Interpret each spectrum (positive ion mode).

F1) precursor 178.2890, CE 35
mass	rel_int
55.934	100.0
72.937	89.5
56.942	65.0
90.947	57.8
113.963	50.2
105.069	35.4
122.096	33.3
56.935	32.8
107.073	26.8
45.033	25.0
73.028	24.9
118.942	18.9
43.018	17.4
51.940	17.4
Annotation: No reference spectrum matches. Formula: undetermined. The spectrum may be mixed. tR 249 s.

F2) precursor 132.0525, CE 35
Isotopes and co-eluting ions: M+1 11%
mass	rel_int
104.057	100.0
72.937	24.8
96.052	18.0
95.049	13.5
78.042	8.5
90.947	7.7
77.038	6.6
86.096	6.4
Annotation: Ion formula C9H7O+; adduct and structure open. What was isolated is the M+1 isotope of that ion. tR 250 s.

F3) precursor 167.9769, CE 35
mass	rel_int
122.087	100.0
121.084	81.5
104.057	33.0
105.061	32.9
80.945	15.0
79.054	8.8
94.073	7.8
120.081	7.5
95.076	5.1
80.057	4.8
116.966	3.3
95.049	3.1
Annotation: Likely inorganic or metal-containing ion. This scan alone may not settle the call. The spectrum may be mixed. tR 251 s.

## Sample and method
Organism or sample type: Homo sapiens
MS platform: Thermo Orbitrap Fusion Lumos Tribrid
Sample: treatment: CD19 CAR T cell therapy; material: bone marrow serum; method: reversed-phase positive; clinical group: leukemia, long-term responder to CD19 CAR T therapy; time: day 28 after CAR T infusion; outcome: Long-term responders
Dataset: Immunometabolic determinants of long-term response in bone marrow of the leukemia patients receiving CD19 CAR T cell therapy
